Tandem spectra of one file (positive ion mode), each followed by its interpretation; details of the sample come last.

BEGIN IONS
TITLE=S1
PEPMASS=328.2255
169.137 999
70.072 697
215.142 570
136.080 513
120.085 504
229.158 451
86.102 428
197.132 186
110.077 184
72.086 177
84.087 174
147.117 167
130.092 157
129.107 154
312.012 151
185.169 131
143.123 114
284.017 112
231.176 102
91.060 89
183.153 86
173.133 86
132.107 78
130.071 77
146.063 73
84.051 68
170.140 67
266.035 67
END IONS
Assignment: Ion formula C16H30N3O4+; adduct and structure open. A better scan would help confirm this. Some main peaks are unassigned, so the spectrum may be mixed. Retention time: 3.1 min.

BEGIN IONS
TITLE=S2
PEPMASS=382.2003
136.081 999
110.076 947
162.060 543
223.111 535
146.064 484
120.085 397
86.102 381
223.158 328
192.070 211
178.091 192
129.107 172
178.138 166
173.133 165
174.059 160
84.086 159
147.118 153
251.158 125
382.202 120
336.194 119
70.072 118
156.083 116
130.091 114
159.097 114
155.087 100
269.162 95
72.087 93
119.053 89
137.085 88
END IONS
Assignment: Best ion formula, uncertain: C16H29N3NaO6+. Another ion of the same compound would help confirm this. Retention time: 3.1 min.

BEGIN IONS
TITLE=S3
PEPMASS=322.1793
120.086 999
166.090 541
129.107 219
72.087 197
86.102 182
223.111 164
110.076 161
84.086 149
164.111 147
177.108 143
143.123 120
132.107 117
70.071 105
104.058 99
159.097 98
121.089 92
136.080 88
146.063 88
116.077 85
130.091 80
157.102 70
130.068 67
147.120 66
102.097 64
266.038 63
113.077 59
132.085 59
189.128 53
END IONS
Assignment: Best ion formula, uncertain: C16H24N3O4+. A better scan would help confirm this. Some main peaks are unassigned, so the spectrum may be mixed. Retention time: 3.1 min.

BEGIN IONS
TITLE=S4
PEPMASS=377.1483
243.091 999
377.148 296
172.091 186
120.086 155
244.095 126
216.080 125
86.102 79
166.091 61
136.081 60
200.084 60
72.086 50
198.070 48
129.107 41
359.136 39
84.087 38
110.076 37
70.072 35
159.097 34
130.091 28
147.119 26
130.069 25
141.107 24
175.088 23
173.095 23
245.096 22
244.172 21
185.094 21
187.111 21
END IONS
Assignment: Tentatively Riboflavin, Cc1cc2nc3c(=O)[nH]c(=O)nc-3n(CC(O)C(O)C(O)CO)c2cc1C (C17H20N4O6, [M+H]+). A better scan would help confirm this. Confidence 0.52. Retention time: 3.1 min.
Annotated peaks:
200.084 = C11H10N3O+
377.148 = C17H21N4O6+ (precursor)
Structure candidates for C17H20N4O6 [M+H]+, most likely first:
Riboflavin, Cc1cc2nc3c(=O)[nH]c(=O)nc-3n(CC(O)C(O)C(O)CO)c2cc1C (52%)
Cc1ccc2c(nc3c(=O)[nH]c(=O)nc-3n2CC(O)C(O)C(O)CO)c1C (9%)
none of these (39%)

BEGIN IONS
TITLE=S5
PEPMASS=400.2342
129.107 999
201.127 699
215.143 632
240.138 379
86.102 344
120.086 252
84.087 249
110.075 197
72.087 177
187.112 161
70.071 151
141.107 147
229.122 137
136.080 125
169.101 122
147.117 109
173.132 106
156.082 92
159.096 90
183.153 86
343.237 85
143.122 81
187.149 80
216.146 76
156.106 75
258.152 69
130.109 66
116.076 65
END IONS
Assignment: No confident formula. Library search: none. Retention time: 3.2 min.

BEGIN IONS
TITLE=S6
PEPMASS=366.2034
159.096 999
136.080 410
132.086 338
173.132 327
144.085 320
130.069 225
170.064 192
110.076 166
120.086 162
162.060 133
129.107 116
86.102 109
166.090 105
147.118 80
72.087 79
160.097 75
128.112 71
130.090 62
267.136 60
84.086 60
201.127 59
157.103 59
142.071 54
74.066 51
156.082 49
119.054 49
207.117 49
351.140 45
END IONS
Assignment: Best ion formula, uncertain: C18H28N3O5+. Retention time: 3.2 min.

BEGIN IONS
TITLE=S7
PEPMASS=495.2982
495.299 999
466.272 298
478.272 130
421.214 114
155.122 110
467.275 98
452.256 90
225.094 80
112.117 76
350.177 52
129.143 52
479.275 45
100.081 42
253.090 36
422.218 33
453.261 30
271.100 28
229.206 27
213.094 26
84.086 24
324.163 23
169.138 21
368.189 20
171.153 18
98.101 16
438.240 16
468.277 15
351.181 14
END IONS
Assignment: C28H39N4O4+; most likely C28H38N4O4 as [M+H]+. No structure assigned. Class: Macrolactams. Confidence 0.77. Retention time: 3.2 min.
Annotated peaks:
253.090 = C19H11N+•
324.163 = C20H22NO3+
350.177 = C22H24NO3+
368.189 = C22H26NO4+
421.214 = C25H29N2O4+
438.240 = C25H32N3O4+
452.256 = C26H34N3O4+
466.272 = C27H36N3O4+
478.272 = C28H36N3O4+
495.299 = C28H39N4O4+ (precursor)
Structure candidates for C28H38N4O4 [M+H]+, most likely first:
O=C1CC2NCCCNCCCCN(CCCN1)C(=O)CCc1ccc(O)c(c1)Oc1ccc2cc1 (in silico) (17%)
none of these (83%)

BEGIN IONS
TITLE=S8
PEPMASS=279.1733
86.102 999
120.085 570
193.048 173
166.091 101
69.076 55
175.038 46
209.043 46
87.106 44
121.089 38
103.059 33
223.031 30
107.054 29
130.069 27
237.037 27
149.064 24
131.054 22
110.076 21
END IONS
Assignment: Best ion formula, uncertain: C15H23N2O3+. A better scan would help confirm this. Some main peaks are unassigned, so the spectrum may be mixed. Retention time: 3.2 min.

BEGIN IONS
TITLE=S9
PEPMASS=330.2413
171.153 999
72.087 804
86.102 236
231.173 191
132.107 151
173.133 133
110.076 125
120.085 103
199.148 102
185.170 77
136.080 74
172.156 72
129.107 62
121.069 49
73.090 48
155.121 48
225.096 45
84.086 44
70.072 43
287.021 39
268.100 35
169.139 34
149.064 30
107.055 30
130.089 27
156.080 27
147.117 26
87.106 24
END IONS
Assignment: Best ion formula, uncertain: C16H32N3O4+. A better scan would help confirm this. Some main peaks are unassigned, so the spectrum may be mixed. Retention time: 3.2 min.

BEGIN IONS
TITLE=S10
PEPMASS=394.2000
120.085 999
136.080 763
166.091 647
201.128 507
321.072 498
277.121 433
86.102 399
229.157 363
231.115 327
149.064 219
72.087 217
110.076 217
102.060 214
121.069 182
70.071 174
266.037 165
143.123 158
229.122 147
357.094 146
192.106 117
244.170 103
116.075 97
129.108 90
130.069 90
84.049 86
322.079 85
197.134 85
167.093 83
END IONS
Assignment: Ion formula C19H28N3O6+; adduct and structure open. A better scan would help confirm this. Some main peaks are unassigned, so the spectrum may be mixed. Retention time: 3.2 min.

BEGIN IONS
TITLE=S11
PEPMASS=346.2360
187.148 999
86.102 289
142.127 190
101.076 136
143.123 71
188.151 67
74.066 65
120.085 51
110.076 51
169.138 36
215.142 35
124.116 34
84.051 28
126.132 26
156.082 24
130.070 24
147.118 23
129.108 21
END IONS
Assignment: C16H32N3O5+; most likely C16H31N3O5 as [M+H]+. No structure assigned. A better scan would help confirm this. Confidence 0.76. Retention time: 3.2 min.
Annotated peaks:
187.148 = C14H19+

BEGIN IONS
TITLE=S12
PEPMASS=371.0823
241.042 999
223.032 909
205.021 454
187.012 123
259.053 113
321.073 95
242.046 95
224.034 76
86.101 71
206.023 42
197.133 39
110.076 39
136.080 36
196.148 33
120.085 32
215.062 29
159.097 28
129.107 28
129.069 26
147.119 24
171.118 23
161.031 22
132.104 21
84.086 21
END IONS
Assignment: Likely metal adduct ion. A better scan would help confirm this. Confidence 0.68. Retention time: 3.2 min.

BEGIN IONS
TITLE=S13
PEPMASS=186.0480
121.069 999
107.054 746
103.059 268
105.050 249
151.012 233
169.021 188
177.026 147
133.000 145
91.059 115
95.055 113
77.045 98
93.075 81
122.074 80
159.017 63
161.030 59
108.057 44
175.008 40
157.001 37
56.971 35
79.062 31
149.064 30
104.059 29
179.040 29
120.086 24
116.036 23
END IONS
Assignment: Losses from the precursor: NH3 to 169.021, H2O + NH3 to 151.012. No confident formula. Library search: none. Retention time: 3.2 min.

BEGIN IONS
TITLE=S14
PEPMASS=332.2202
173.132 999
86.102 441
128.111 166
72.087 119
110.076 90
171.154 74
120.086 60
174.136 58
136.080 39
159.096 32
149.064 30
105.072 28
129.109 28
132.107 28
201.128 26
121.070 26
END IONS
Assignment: Best ion formula, uncertain: C15H30N3O5+. Confidence 0.68. Retention time: 3.3 min.
Annotated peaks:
173.132 = C13H17+
Structure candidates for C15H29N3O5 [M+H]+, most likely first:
Ser-Leu-Leu, CC(C)CC(NC(=O)C(CC(C)C)NC(=O)C(N)CO)C(=O)O (15%)
Ser-Ile-Ile, CCC(C)C(NC(=O)C(NC(=O)C(N)CO)C(C)CC)C(=O)O (4%)
Thr-Val-Leu, CC(C)CC(NC(=O)C(NC(=O)C(N)C(C)O)C(C)C)C(=O)O (4%)
Ser-Ile-Leu, CCC(C)C(NC(=O)C(N)CO)C(=O)NC(CC(C)C)C(=O)O (4%)
Ser-Leu-Ile, CCC(C)C(NC(=O)C(CC(C)C)NC(=O)C(N)CO)C(=O)O (3%)
none of these (70%)

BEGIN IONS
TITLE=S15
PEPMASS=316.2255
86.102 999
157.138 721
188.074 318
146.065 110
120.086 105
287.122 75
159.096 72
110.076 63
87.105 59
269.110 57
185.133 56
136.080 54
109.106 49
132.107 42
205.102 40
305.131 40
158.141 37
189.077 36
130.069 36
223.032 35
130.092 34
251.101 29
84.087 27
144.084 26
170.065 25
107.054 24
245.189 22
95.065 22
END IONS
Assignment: Best ion formula, uncertain: C15H30N3O4+. A better scan would help confirm this. Some main peaks are unassigned, so the spectrum may be mixed. Retention time: 3.3 min.

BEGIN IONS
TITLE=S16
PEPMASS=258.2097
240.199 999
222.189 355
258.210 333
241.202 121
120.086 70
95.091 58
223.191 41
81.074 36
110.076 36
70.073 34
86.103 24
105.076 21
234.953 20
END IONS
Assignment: Best ion formula, uncertain: C14H28NO3+. A better scan would help confirm this. Confidence 0.72. Retention time: 3.3 min.
Annotated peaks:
240.199 = C14H26NO2+
258.210 = C14H28NO3+ (precursor)
Structure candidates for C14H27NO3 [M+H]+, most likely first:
CC1NC(CCCCCCCC(=O)O)CCC1O (13%)
none of these (87%)

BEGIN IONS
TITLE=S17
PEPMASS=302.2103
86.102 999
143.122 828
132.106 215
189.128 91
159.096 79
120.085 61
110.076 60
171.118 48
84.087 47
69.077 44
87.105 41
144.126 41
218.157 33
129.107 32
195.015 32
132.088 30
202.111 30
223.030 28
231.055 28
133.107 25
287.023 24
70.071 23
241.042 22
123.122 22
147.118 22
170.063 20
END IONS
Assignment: Best ion formula, uncertain: C14H28N3O4+. Some main peaks are unassigned, so the spectrum may be mixed. Retention time: 3.3 min.

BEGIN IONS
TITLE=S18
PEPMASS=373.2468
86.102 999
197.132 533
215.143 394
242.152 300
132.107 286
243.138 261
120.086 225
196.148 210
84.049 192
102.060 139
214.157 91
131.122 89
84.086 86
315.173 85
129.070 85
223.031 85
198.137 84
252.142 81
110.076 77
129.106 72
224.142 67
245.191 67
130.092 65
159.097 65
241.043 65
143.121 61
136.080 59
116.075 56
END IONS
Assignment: C17H33N4O5+; most likely C17H32N4O5 as [M+H]+. No structure assigned. Retention time: 3.3 min.

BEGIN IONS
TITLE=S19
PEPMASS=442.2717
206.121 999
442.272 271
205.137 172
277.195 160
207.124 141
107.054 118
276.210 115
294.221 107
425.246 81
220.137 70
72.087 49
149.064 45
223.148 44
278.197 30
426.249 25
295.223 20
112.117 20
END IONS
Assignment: Best ion formula, uncertain: C25H36N3O4+. A better scan would help confirm this. Some main peaks are unassigned, so the spectrum may be mixed. Retention time: 3.4 min.

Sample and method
Organism or sample type: Mus musculus
Instrument: impact
Extract: 50% methanol
Time: day 24 post-infection
Latitude and longitude as deposited: 32.84 N, 117.26 W
Health: Chagas disease (infected)
Material: feces
Treatment: Trypanosoma cruzi infection (CL+Luc)
Infection phase: post
Method: LC-MS C18 positive ESI, maXis Impact
Tags: Chagas, fecal, Trypanosoma cruzi
Accession: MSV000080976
